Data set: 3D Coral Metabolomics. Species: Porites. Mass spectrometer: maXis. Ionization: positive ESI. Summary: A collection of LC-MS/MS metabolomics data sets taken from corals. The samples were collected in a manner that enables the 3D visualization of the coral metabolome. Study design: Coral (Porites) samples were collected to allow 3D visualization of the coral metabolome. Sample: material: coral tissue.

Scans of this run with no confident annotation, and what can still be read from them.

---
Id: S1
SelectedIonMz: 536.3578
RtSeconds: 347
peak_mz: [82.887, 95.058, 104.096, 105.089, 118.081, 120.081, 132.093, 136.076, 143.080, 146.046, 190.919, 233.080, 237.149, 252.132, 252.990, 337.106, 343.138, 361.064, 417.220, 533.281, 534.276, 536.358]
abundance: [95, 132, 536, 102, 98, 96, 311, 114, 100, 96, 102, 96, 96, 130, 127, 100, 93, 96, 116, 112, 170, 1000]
By mass alone: 136.076 C8H10NO+, 120.081 C8H10N+. Possible markers: 136.076 (tyrosine immonium), 120.081 (phenylalanine immonium). No confident formula. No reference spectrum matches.

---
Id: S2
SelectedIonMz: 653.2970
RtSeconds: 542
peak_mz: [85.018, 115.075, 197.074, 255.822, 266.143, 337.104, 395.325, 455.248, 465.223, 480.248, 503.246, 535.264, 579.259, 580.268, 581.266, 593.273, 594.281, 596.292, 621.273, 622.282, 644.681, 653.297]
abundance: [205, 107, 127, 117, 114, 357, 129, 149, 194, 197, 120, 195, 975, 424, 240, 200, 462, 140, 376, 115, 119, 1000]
Tentative composition C37H41N4O7+.
Assigned peaks: 653.297 C37H41N4O7+ precursor; 621.273 C36H37N4O6+ (CH4O lost); 593.273 C35H37N4O5+ (C2H4O2 lost); 580.268 C36H38NO6+ (CH3N3O lost); 579.259 C34H35N4O5+ (C3H6O2 lost); 480.248 C27H34N3O5+; 115.075 C6H11O2+

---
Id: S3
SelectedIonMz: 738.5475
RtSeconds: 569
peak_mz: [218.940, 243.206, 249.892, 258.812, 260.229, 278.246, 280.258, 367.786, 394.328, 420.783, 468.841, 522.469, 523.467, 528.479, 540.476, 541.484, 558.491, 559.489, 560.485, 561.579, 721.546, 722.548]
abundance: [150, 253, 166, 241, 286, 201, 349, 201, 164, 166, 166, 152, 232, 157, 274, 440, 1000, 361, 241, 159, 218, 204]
Tentative composition C42H76NO9+. Some main peaks are unassigned, so the spectrum may be mixed.

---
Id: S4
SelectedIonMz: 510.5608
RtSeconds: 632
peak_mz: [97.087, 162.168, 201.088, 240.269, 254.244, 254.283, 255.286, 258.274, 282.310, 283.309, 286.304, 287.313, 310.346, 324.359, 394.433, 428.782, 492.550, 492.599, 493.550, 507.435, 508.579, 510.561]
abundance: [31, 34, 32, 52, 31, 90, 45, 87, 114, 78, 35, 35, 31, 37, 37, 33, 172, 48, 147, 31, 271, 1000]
Tentative composition C34H72NO+.

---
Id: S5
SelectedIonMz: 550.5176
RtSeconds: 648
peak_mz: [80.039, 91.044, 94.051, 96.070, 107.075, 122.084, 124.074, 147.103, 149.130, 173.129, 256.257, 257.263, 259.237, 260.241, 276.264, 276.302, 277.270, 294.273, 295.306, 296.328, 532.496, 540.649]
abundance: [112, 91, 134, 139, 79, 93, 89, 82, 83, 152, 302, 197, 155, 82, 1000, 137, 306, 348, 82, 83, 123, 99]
Tentative composition C35H68NO3+. Some main peaks are unassigned, so the spectrum may be mixed.

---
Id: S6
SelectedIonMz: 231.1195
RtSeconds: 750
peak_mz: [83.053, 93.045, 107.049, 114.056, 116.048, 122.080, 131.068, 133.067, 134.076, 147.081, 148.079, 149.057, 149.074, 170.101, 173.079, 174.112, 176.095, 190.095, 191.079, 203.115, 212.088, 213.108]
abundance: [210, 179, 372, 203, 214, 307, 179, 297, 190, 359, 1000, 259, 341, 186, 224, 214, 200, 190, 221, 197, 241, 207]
Precursor loses H2O to 213.108. By mass alone: 122.080 C4H12NO3+. No confident formula. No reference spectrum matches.
